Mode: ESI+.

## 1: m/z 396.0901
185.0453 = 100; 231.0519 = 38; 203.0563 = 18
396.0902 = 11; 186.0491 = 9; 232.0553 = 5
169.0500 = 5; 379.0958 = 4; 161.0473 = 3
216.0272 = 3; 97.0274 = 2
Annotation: [M+Na]+ of C15H19NO10; probably DIMBOA + O-Hex, COc1ccc2c(c1)OC(OC1OC(CO)C(O)C(O)C1O)C(=O)N2O or a near isomer. RT 2.0 min.
Assigned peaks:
m/z 169.0500 C8H9O4+
m/z 185.0453 C8H9O5+
m/z 203.0563 C9H10NNaO3+•
m/z 231.0519 C12H9NO4+•
m/z 396.0902 precursor
Possible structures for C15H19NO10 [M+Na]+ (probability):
0.85 DIMBOA + O-Hex, COc1ccc2c(c1)OC(OC1OC(CO)C(O)C(O)C1O)C(=O)N2O
0.15 not listed

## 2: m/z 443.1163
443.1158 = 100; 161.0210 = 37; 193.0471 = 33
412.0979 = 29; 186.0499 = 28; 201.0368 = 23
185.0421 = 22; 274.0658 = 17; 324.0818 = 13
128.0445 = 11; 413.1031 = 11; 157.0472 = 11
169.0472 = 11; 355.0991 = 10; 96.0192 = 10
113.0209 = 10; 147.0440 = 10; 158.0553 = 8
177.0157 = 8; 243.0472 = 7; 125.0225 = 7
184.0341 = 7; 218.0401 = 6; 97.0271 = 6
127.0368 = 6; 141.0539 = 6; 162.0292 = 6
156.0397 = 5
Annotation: C17H24NaO12+; most likely C17H24O12 as [M+Na]+. No structure assigned. RT 1.9 min.
Assigned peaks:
m/z 113.0209 C3H6NaO3+
m/z 125.0225 C6H5O3+
m/z 127.0368 C4H8NaO3+
m/z 141.0539 C7H9O3+
m/z 147.0440 C9H7O2+
m/z 157.0472 C5H10NaO4+
m/z 161.0210 C7H6NaO3+
m/z 162.0292 C7H7NaO3+•
m/z 169.0472 C6H10NaO4+
m/z 177.0157 C7H6NaO4+
m/z 185.0421 C6H10NaO5+
m/z 193.0471 C8H10NaO4+
m/z 201.0368 C6H10NaO6+
m/z 243.0472 C8H12NaO7+
m/z 324.0818 C13H17NaO8+•
m/z 355.0991 C14H20NaO9+ (C3H4O3 lost)
m/z 412.0979 C16H21NaO11+•
m/z 443.1158 precursor

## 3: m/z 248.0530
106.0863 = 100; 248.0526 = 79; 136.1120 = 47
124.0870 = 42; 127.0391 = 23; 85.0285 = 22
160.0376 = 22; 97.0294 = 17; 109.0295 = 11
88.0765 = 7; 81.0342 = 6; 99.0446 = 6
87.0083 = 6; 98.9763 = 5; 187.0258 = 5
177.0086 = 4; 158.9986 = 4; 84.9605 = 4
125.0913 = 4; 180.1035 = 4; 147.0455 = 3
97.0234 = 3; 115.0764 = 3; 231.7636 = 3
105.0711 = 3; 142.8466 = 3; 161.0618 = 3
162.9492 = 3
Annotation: Composition C10H11NNaO5+; not identified further. This ion alone may not settle the call. Much of the strong signal is not assigned to this ion. RT 1.9 min.

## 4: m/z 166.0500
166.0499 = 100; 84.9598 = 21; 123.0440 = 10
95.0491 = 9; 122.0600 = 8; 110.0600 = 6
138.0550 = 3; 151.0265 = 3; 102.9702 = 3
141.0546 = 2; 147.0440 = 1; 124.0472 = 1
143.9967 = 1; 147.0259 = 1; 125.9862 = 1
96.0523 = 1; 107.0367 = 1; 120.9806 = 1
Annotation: Composition C8H8NO3+; not identified further. May be an in-source fragment. RT 2.1 min.
Assigned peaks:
m/z 95.0491 C6H7O+ (C2HNO2 lost)
m/z 110.0600 C6H8NO+ (C2O2 lost)
m/z 122.0600 C7H8NO+ (CO2 lost)
m/z 123.0440 C7H7O2+ (HNCO lost)
m/z 138.0550 C7H8NO2+ (CO lost)
m/z 151.0265 C7H5NO3+•
m/z 166.0499 precursor

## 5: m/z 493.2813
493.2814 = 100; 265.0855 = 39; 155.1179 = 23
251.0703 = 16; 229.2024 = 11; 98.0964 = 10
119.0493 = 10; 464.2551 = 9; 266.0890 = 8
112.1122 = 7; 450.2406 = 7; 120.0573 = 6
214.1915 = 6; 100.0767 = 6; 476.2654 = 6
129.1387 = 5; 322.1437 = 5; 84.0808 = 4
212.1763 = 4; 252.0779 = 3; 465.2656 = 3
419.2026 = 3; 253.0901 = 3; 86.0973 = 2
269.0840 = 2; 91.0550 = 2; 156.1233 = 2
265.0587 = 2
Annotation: [M+H]+ of C28H36N4O4; a weak lead is O=C1C2c3cc(ccc3OC2c2ccc(O)cc2)C2CC(O)=NCCCN1CCCCNCCCN2 or something close to it. RT 2.1 min.
Assigned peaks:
m/z 84.0808 C5H10N+
m/z 86.0973 C5H12N+
m/z 91.0550 C7H7+
m/z 98.0964 C6H12N+
m/z 100.0767 C5H10NO+
m/z 112.1122 C7H14N+
m/z 119.0493 C8H7O+
m/z 120.0573 C8H8O+•
m/z 129.1387 C7H17N2+
m/z 155.1179 C8H15N2O+
m/z 212.1763 C11H22N3O+
m/z 214.1915 C11H24N3O+
m/z 229.2024 C11H25N4O+
m/z 251.0703 C16H11O3+
m/z 265.0855 C17H13O3+
m/z 322.1437 C20H20NO3+
m/z 450.2406 C26H32N3O4+ (C2H5N lost)
m/z 464.2551 C27H34N3O4+ (CH3N lost)
m/z 493.2814 precursor
Possible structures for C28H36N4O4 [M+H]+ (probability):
0.35 O=C1C2c3cc(ccc3OC2c2ccc(O)cc2)C2CC(O)=NCCCN1CCCCNCCCN2
0.12 O=C1CC2NCCCNCCCCN(CCCN1)C(=O)C=Cc1ccc(O)c(c1)Oc1ccc2cc1
0.11 O=C1CC2NCCCNCCCCN(CCCN1)C(=O)C1c3c(cccc32)OC1c1ccc(O)cc1
0.06 O=C1CC2NCCCCNCCCN(CCCN1)C(=O)C1c3cc2ccc3OC1c1ccc(O)cc1
0.36 not listed

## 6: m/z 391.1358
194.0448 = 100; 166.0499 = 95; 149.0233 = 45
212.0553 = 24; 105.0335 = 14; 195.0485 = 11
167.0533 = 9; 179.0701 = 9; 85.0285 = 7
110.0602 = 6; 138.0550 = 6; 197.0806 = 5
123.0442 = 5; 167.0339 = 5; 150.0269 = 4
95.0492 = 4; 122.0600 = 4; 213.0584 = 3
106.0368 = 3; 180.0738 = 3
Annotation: [M+NH4]+ of C15H19NO10; probably DIMBOA + O-Hex, COc1ccc2c(c1)OC(OC1OC(CO)C(O)C(O)C1O)C(=O)N2O or a near isomer. RT 2.1 min.
Assigned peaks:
m/z 85.0285 C4H5O2+
m/z 95.0492 C6H7O+
m/z 105.0335 C7H5O+
m/z 110.0602 C6H8NO+
m/z 123.0442 C7H7O2+
m/z 138.0550 C7H8NO2+
m/z 149.0233 C8H5O3+
m/z 166.0499 C8H8NO3+
m/z 167.0339 C8H7O4+
m/z 179.0701 C10H11O3+
m/z 194.0448 C9H8NO4+
m/z 197.0806 C10H13O4+
m/z 212.0553 C9H10NO5+
Possible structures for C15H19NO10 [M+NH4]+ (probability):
0.89 DIMBOA + O-Hex, COc1ccc2c(c1)OC(OC1OC(CO)C(O)C(O)C1O)C(=O)N2O
0.11 not listed

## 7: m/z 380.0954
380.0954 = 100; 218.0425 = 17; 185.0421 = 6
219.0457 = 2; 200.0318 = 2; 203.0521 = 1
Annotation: [M+Na]+ of C15H19NO9; probably HMBOA + O-Hex, COc1ccc2c(c1)OC(OC1OC(CO)C(O)C(O)C1O)C(=O)N2 or a near isomer. RT 1.9 min.
Assigned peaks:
m/z 185.0421 C6H10NaO5+
m/z 200.0318 C9H7NNaO3+
m/z 218.0425 C9H9NNaO4+
m/z 380.0954 precursor
Possible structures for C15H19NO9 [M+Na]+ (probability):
0.70 HMBOA + O-Hex, COc1ccc2c(c1)OC(OC1OC(CO)C(O)C(O)C1O)C(=O)N2
0.08 cyclo-dopa 5-O-glucoside, O=C(O)C1Cc2cc(OC3OC(CO)C(O)C(O)C3O)c(O)cc2N1
0.03 O=C1Nc2ccc(CO)cc2OC1OC1OC(CO)C(O)C(O)C1O
0.19 not listed

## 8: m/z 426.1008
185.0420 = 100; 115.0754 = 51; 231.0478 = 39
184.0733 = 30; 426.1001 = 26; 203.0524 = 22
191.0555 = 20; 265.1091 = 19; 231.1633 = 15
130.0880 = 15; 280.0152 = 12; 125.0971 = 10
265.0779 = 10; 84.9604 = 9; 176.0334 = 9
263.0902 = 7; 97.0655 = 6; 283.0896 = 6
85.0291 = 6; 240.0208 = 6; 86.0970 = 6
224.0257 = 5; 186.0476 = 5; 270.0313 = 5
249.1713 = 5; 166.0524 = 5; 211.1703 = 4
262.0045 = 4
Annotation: C16H21NNaO11+; most likely C16H21NO11 as [M+Na]+. No structure assigned. This scan alone may not settle the call. RT 2.1 min.
Assigned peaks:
m/z 85.0291 C4H5O2+
m/z 86.0970 C5H12N+
m/z 97.0655 C6H9O+
m/z 115.0754 C6H11O2+
m/z 176.0334 C9H6NO3+
m/z 184.0733 C10H11NNaO+
m/z 185.0420 C6H10NaO5+
m/z 191.0555 C7H11O6+
m/z 203.0524 C6H12NaO6+
m/z 231.0478 C7H12NaO7+
m/z 426.1001 precursor
Possible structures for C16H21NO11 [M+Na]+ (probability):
0.38 COc1ccc2c(c1OC)OC(OC1OC(CO)C(O)C(O)C1O)C(=O)N2O
0.04 COc1ccc2c(c1)OC(O)(C1(O)C(O)OC(CO)C(O)C1O)C(=O)N2OC
0.03 COc1cc2c(cc1OC)N(O)C(=O)C(OC1OC(CO)C(O)C(O)C1O)O2 (in silico)
0.03 COc1c(CO)ccc2c1OC(OC1OC(CO)C(O)C(O)C1O)C(=O)N2O
0.52 not listed

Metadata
Organism or sample type: Zea mays with Bacillus subtilis
Acquired on: Q-Exactive
Preparation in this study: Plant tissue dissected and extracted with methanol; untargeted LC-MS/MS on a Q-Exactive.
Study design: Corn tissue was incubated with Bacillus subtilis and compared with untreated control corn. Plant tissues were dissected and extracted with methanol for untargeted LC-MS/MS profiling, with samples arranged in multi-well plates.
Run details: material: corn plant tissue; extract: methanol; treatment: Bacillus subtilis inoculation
Project: Corn-Bacillus Interaction V
MassIVE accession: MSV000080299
